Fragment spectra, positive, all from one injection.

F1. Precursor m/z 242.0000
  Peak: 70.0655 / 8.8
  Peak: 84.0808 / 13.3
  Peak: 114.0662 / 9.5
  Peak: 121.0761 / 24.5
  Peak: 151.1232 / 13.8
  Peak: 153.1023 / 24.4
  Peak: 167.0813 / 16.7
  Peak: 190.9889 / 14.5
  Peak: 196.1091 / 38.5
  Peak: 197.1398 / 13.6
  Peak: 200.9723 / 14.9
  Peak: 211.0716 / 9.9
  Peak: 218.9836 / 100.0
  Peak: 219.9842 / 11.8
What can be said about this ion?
Reads as inorganic or metal-containing ion. A better scan would help confirm this. Retention 0.2 min.

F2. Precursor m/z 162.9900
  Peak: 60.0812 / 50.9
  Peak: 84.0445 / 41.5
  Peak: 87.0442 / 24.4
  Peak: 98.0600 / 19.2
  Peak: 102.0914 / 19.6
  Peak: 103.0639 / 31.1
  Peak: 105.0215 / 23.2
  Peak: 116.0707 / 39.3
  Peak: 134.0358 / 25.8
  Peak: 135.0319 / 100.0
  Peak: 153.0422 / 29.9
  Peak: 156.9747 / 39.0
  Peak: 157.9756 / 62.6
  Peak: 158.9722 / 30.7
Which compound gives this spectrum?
Not annotated. Retention 0.3 min.

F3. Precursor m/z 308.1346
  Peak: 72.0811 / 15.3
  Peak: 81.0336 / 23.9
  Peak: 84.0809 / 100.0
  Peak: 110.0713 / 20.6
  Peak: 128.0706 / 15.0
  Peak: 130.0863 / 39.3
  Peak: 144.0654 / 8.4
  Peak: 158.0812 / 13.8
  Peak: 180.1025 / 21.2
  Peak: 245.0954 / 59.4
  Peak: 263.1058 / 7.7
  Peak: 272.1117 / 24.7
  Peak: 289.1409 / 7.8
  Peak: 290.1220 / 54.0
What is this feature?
Precursor loses C6H12O6 to 128.0706. By mass alone: 158.0812 C7H12NO3+, 144.0654 C6H10NO3+, 130.0863 C6H12NO2+, 128.0706 C6H10NO2+, 110.0713 C5H8N3+, 84.0809 C5H10N+, 81.0336 C5H5O+, 72.0811 C4H10N+. Retention 0.3 min.

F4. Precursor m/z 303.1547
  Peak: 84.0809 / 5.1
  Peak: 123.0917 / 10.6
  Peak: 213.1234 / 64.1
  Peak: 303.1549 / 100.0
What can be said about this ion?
Tentative composition C13H23N2O6+. A better scan would help confirm this. Retention 0.3 min.
Chance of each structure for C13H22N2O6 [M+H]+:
  0.10 Palythinol, COC1=C(NC(C)CO)CC(O)(CO)CC1=NCC(=O)O
  0.04 COC1=C(NCCO)CC(O)(CO)CC1=[N+](C)CC(=O)[O-]
  0.86 something else
Assigned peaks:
  84.0809: C5H10N+
  123.0917: C7H11N2+
  213.1234: C10H17N2O3+ (C3H6O3 lost)
  303.1549: C13H23N2O6+ precursor

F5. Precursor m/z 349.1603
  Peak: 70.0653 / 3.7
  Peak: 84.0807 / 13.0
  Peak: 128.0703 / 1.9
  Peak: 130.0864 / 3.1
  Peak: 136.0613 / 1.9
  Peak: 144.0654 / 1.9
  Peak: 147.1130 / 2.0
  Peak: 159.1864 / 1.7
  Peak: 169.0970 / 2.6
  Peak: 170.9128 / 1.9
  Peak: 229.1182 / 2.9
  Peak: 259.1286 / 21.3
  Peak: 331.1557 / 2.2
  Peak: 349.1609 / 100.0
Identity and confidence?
Tentative composition C14H25N2O8+. This ion alone may not settle the call. Retention 0.3 min.
Assigned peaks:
  70.0653: C4H8N+
  84.0807: C5H10N+
  128.0703: C6H10NO2+
  130.0864: C6H12NO2+
  136.0613: C4H10NO4+
  144.0654: C6H10NO3+
  147.1130: C6H15N2O2+
  169.0970: C8H13N2O2+
  229.1182: C10H17N2O4+
  259.1286: C11H19N2O5+ (C3H6O3 lost)
  349.1609: C14H25N2O8+ precursor

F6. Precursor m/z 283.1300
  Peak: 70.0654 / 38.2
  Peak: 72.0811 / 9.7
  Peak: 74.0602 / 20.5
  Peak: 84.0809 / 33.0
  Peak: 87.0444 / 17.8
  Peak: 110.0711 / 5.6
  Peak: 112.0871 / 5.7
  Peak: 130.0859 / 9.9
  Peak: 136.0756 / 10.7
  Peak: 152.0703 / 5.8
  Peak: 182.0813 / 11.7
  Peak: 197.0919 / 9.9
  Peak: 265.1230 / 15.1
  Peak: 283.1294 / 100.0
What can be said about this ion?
By mass alone: 152.0703 C8H10NO2+, 136.0756 C8H10NO+, 112.0871 C5H10N3+, 110.0711 C5H8N3+, 87.0444 C4H7O2+, 84.0809 C5H10N+, 74.0602 C3H8NO+, 72.0811 C4H10N+, 70.0654 C4H8N+. Tentative formulas, best first: C14H15N6O+, score 0.19. Retention 0.4 min.

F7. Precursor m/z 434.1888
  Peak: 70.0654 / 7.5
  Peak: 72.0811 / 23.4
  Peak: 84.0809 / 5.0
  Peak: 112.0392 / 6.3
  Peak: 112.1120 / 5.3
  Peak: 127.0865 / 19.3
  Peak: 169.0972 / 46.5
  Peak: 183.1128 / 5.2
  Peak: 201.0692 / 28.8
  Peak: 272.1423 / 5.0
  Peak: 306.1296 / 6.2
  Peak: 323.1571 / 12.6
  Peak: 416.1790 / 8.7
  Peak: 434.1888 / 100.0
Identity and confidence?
Ion C17H32N5O4S2+, likely [M+H]+ of C17H31N5O4S2; structure open. Retention 0.4 min.
Assigned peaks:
  70.0654: C4H8N+
  72.0811: C4H10N+
  84.0809: C5H10N+
  112.0392: C5H6NO2+
  112.1120: C7H14N+
  127.0865: C6H11N2O+
  169.0972: C8H13N2O2+
  183.1128: C9H15N2O2+
  272.1423: C12H22N3O2S+
  306.1296: C12H24N3O2S2+
  323.1571: C12H27N4O2S2+
  416.1790: C17H30N5O3S2+ (H2O lost)
  434.1888: C17H32N5O4S2+ precursor

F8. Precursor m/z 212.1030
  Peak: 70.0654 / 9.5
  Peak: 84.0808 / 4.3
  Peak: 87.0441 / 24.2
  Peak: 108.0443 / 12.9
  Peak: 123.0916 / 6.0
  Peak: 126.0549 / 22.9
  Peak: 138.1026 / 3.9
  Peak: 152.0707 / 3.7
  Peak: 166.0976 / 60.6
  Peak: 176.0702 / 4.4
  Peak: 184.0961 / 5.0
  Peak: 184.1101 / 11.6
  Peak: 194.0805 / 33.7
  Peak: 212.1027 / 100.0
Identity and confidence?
Tentative composition C9H14N3O3+. Retention 0.4 min.
Assigned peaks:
  70.0654: C4H8N+
  84.0808: C5H10N+
  87.0441: C4H7O2+
  108.0443: C6H6NO+
  123.0916: C7H11N2+ (C2H3NO3 lost)
  126.0549: C6H8NO2+ (C3H6N2O lost)
  138.1026: C7H12N3+ (C2H2O3 lost)
  152.0707: C8H10NO2+ (CH4N2O lost)
  166.0976: C8H12N3O+ (CH2O2 lost)
  212.1027: C9H14N3O3+ precursor

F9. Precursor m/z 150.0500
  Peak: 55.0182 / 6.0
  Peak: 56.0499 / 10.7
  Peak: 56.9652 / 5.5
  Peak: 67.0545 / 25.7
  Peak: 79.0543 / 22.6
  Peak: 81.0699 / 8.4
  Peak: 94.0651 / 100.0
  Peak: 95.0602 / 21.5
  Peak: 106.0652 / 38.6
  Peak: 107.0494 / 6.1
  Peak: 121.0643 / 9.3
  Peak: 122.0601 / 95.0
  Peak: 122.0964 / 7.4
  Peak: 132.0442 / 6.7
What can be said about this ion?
By mass alone: 79.0543 C6H7+. Retention 0.5 min.

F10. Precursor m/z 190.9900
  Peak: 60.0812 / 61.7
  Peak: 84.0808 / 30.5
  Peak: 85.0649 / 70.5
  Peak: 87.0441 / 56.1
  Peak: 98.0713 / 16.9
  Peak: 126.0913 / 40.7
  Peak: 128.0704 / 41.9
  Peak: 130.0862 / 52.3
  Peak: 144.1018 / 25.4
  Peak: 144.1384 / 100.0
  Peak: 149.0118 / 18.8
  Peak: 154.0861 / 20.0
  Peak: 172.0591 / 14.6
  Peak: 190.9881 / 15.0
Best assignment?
Unassigned. Retention 0.3 min.

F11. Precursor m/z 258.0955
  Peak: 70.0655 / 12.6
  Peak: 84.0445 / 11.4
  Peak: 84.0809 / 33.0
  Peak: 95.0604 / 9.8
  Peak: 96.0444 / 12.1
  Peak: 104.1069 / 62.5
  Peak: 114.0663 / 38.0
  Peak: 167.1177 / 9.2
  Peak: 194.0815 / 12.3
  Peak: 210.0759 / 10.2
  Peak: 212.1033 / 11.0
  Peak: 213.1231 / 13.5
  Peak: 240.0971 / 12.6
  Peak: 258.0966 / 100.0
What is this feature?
By mass alone: 114.0663 C4H8N3O+, 104.1069 C5H14NO+, 96.0444 C5H6NO+, 95.0604 C5H7N2+, 84.0809 C5H10N+, 84.0445 C4H6NO+, 70.0655 C4H8N+. Retention 0.3 min.

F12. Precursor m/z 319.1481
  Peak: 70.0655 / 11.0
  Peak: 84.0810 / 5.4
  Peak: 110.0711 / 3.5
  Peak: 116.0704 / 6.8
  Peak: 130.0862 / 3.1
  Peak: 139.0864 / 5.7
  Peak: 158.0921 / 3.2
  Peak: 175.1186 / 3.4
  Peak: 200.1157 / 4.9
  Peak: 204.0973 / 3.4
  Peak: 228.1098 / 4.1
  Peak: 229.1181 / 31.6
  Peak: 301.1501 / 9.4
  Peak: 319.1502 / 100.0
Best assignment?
Precursor loses C6H12O6 to 139.0864, C8H13NO5 to 116.0704. By mass alone: 158.0921 C6H12N3O2+, 139.0864 C7H11N2O+, 130.0862 C6H12NO2+, 116.0704 C5H10NO2+, 110.0711 C5H8N3+, 84.0810 C5H10N+, 70.0655 C4H8N+. Retention 0.3 min.

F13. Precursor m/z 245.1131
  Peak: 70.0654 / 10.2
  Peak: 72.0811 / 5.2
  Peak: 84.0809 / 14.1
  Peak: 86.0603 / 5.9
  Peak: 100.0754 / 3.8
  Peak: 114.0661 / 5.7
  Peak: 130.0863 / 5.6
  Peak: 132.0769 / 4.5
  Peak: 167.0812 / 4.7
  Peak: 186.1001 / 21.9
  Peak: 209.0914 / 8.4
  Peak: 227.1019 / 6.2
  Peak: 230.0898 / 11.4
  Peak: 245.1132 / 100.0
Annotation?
Ion C10H17N2O5+, likely [M+H]+ of C10H16N2O5; structure open. Retention 0.3 min.
Chance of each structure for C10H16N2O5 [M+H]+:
  0.23 Prolylglutamic acid, O=C(O)CCC(NC(=O)C1CCCN1)C(=O)O
  0.04 Glu-Pro, NC(CCC(=O)O)C(=O)N1CCCC1C(=O)O
  0.73 something else
Assigned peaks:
  70.0654: C4H8N+
  72.0811: C4H10N+
  84.0809: C5H10N+
  86.0603: C4H8NO+
  100.0754: C5H10NO+
  130.0863: C6H12NO2+
  167.0812: C8H11N2O2+ (C2H6O3 lost)
  209.0914: C10H13N2O3+ (2 H2O lost)
  227.1019: C10H15N2O4+ (H2O lost)
  230.0898: C9H14N2O5+•
  245.1132: C10H17N2O5+ precursor

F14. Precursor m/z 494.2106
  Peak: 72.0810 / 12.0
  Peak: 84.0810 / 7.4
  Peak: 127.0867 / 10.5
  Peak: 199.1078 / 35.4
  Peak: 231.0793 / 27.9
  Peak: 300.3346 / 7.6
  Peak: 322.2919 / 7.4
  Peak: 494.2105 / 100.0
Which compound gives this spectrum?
By mass alone: 127.0867 C6H11N2O+, 84.0810 C5H10N+, 72.0810 C4H10N+. Tentative formulas, best first: C27H32N3O4S+, score 0.15. Retention 0.4 min.

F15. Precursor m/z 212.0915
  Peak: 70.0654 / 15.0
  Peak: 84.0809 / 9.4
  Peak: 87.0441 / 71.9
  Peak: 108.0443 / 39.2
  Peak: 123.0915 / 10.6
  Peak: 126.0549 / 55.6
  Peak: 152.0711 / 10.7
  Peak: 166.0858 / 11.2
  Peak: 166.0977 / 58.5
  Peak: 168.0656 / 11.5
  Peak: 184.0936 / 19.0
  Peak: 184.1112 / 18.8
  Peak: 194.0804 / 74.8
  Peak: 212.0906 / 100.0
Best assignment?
Ion C10H14NO4+, likely [M+H]+ of C10H13NO4; structure open. Retention 0.4 min.
Chance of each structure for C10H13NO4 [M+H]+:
  0.14 4-[2-formyl-5-(hydroxymethyl)pyrrol-1-yl]butanoic acid, O=Cc1ccc(CO)n1CCCC(=O)O
  0.86 something else
Assigned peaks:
  70.0654: C4H8N+
  84.0809: C5H10N+
  87.0441: C4H7O2+
  108.0443: C6H6NO+
  126.0549: C6H8NO2+ (C4H6O2 lost)
  152.0711: C8H10NO2+ (C2H4O2 lost)
  166.0858: C9H12NO2+ (CH2O2 lost)
  168.0656: C8H10NO3+ (C2H4O lost)
  194.0804: C10H12NO3+ (H2O lost)
  212.0906: C10H14NO4+ precursor

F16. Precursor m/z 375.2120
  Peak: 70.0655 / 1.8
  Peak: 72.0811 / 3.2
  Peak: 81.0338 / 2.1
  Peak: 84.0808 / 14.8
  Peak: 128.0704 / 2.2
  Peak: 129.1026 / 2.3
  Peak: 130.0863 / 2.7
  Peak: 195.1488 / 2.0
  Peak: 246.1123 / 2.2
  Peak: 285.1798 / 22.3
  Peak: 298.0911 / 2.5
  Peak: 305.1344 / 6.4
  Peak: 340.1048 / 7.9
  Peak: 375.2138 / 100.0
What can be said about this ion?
By mass alone: 130.0863 C6H12NO2+, 129.1026 C6H13N2O+, 128.0704 C6H10NO2+, 84.0808 C5H10N+, 81.0338 C5H5O+, 72.0811 C4H10N+, 70.0655 C4H8N+. Retention 0.4 min.

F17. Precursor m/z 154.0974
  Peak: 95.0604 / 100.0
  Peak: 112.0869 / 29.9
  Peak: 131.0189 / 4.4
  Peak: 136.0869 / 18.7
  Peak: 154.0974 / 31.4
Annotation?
Likely N-Acetylhistamine, CC(=O)NCCc1c[nH]cn1 (C7H11N3O, [M+H]+). Retention 0.3 min.
Chance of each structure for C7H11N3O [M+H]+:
  0.88 N-Acetylhistamine, CC(=O)NCCc1c[nH]cn1
  0.12 something else
Assigned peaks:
  95.0604: C5H7N2+ (piece *CCc1c[nH]cn1)
  112.0869: C5H10N3+ (C2H2O lost)
  136.0869: C7H10N3+ (H2O lost)
  154.0974: C7H12N3O+ precursor

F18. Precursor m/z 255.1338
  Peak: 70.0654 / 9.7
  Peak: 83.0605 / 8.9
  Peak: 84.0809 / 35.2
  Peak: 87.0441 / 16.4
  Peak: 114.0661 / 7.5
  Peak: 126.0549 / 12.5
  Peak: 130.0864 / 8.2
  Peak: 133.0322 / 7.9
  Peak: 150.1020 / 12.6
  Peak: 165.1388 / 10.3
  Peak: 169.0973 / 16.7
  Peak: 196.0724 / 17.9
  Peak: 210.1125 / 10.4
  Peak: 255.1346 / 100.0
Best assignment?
Ion C12H19N2O4+, likely [M+H]+ of C12H18N2O4; structure open. Retention 0.4 min.
Chance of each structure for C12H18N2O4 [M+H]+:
  0.14 Pyridosine, Cc1cc(=O)c(O)cn1CCCCC(N)C(=O)O
  0.86 something else
Assigned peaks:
  70.0654: C4H8N+
  83.0605: C4H7N2+
  84.0809: C5H10N+
  87.0441: C4H7O2+
  126.0549: C6H8NO2+
  130.0864: C6H12NO2+
  165.1388: C10H17N2+ (C2H2O4 lost)
  169.0973: C8H13N2O2+ (C4H6O2 lost)
  196.0724: C10H12O4+•
  210.1125: C11H16NO3+ (CH3NO lost)
  255.1346: C12H19N2O4+ precursor

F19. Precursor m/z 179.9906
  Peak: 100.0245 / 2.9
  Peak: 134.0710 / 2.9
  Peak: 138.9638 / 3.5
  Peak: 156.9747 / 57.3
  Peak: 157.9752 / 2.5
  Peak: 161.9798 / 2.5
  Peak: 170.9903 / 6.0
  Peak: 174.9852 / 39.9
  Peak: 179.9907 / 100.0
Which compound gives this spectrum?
Reads as inorganic or metal-containing ion. Retention 0.3 min.

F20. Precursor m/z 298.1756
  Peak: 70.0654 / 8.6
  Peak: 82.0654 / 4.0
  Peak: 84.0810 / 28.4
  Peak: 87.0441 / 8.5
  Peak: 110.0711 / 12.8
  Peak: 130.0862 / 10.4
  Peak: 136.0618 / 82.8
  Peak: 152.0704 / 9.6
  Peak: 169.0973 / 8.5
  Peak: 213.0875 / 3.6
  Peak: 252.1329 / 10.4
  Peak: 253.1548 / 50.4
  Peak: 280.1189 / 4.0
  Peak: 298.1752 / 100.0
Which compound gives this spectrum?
Tentative composition C14H24N3O4+. Retention 0.4 min.
Assigned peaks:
  70.0654: C4H8N+
  82.0654: C5H8N+
  84.0810: C5H10N+
  87.0441: C4H7O2+
  110.0711: C5H8N3+
  130.0862: C6H12NO2+
  152.0704: C8H10NO2+
  169.0973: C8H13N2O2+
  213.0875: C9H13N2O4+ (C5H11N lost)
  253.1548: C13H21N2O3+ (CH3NO lost)
  298.1752: C14H24N3O4+ precursor

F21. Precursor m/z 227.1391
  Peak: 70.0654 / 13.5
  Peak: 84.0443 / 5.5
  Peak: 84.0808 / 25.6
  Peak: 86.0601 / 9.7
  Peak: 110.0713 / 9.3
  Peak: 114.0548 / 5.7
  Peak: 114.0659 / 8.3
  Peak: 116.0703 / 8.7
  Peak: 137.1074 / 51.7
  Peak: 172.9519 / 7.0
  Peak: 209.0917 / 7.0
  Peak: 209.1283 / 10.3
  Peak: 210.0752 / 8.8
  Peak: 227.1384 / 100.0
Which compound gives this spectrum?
Ion C11H19N2O3+, likely [M+H]+ of C11H18N2O3; structure open. Retention 0.3 min.
Assigned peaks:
  70.0654: C4H8N+
  84.0443: C4H6NO+
  84.0808: C5H10N+
  86.0601: C4H8NO+
  114.0548: C5H8NO2+
  116.0703: C5H10NO2+
  137.1074: C8H13N2+ (C3H6O3 lost)
  209.1283: C11H17N2O2+ (H2O lost)
  227.1384: C11H19N2O3+ precursor

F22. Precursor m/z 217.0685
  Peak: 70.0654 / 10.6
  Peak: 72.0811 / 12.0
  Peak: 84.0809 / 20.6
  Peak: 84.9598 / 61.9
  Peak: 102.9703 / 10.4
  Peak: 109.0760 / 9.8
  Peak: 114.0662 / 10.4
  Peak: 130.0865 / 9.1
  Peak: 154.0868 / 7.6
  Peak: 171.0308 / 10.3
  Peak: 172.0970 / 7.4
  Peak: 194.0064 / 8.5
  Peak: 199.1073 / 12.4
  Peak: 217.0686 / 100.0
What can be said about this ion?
By mass alone: 114.0662 C4H8N3O+, 109.0760 C6H9N2+, 70.0654 C4H8N+. Retention 0.3 min.

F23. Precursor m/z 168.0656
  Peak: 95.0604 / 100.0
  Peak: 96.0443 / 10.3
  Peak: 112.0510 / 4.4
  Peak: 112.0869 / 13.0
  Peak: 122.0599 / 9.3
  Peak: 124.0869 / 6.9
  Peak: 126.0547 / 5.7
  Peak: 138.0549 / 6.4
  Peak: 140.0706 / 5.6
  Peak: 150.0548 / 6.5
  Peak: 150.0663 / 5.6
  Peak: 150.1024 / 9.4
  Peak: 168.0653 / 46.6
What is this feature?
Tentative composition C8H10NO3+. Retention 0.4 min.

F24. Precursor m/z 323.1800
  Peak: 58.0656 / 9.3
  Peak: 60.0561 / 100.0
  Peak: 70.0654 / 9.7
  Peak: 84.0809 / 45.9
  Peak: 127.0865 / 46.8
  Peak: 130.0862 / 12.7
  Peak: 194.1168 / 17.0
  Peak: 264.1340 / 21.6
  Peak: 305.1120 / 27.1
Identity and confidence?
By mass alone: 130.0862 C6H12NO2+, 127.0865 C6H11N2O+, 84.0809 C5H10N+, 70.0654 C4H8N+, 58.0656 C3H8N+. Retention 0.4 min.

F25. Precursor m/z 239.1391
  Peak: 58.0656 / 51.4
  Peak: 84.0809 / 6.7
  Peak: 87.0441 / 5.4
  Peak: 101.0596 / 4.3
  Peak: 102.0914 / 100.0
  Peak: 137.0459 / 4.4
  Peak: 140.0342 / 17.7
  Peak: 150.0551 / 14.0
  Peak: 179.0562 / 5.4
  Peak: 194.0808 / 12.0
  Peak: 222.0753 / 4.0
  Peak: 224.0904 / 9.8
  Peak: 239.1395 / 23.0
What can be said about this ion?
Ion C12H19N2O3+, likely [M+H]+ of C12H18N2O3; structure open. A better scan would help confirm this. Retention 0.4 min.
Assigned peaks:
  58.0656: C3H8N+
  84.0809: C5H10N+
  87.0441: C4H7O2+
  101.0596: C5H9O2+
  102.0914: C5H12NO+
  140.0342: C6H6NO3+ (C6H13N lost)
  150.0551: C8H8NO2+ (C4H11NO lost)
  194.0808: C10H12NO3+ (C2H7N lost)
  239.1395: C12H19N2O3+ precursor

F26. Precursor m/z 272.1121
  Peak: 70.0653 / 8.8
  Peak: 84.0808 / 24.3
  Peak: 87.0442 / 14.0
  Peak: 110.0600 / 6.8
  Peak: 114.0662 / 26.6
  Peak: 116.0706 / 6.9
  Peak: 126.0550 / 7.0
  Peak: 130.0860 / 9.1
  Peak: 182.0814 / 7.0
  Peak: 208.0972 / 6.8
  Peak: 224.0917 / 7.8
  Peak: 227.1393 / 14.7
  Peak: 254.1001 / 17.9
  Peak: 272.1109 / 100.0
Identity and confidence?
Precursor loses CH2O2 + H2O to 208.0972, C6H10O4 to 126.0550, C6H10O5 to 110.0600. By mass alone: 130.0860 C6H12NO2+, 126.0550 C6H8NO2+, 116.0706 C5H10NO2+, 114.0662 C4H8N3O+, 110.0600 C6H8NO+, 87.0442 C4H7O2+, 84.0808 C5H10N+, 70.0653 C4H8N+. Retention 0.3 min.

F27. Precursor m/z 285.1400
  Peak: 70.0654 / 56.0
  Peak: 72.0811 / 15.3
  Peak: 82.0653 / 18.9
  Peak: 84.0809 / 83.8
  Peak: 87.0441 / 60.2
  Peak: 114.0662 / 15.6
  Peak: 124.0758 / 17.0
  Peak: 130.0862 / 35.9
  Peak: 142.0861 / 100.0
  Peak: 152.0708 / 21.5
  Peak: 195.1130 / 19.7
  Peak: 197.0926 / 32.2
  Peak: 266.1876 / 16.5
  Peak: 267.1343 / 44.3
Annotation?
By mass alone: 152.0708 C8H10NO2+, 142.0861 C7H12NO2+, 124.0758 C7H10NO+, 84.0809 C5H10N+, 82.0653 C5H8N+, 72.0811 C4H10N+, 70.0654 C4H8N+. Retention 0.4 min.

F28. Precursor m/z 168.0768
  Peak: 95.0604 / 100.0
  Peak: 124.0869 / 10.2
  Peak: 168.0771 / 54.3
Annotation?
Likely Spinacine, O=C(O)C1Cc2[nH]cnc2CN1 (C7H9N3O2, [M+H]+). Retention 0.3 min.
Chance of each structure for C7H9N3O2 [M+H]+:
  0.85 Spinacine, O=C(O)C1Cc2[nH]cnc2CN1
  0.15 something else
Assigned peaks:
  95.0604: C5H7N2+ (C2H3NO2 lost)
  124.0869: C6H10N3+ (CO2 lost)
  168.0771: C7H10N3O2+ precursor

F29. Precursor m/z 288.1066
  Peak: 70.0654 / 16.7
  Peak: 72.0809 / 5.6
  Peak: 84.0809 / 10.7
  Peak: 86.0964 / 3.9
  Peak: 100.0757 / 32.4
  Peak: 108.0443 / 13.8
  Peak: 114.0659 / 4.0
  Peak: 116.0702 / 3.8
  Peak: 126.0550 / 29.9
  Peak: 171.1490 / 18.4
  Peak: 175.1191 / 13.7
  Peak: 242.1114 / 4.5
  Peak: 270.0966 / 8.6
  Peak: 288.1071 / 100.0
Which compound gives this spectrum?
Precursor loses H2O to 270.0966, C6H10O5 to 126.0550, C6H12O6 to 108.0443. By mass alone: 126.0550 C6H8NO2+, 116.0702 C5H10NO2+, 114.0659 C4H8N3O+, 108.0443 C6H6NO+, 100.0757 C5H10NO+, 86.0964 C5H12N+, 84.0809 C5H10N+, 72.0809 C4H10N+, 70.0654 C4H8N+. Retention 0.3 min.

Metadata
Sample origin: Mus musculus
Mass spectrometer: Q Exactive
Preparation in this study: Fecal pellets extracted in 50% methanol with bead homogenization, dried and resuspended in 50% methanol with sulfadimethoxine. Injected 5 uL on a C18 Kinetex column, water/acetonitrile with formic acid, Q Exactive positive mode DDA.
Sample: material: feces; strain: C57BL/6N; time: day 48; setting: normal light:dark cycle; social defeat: SD; treatment: vehicle (borate-buffered saline); method: C18 reverse phase, positive mode, Q Exactive; latitude and longitude as deposited: 40.10 N, 107.25 W
Title: ONR Primary - Stool
Repository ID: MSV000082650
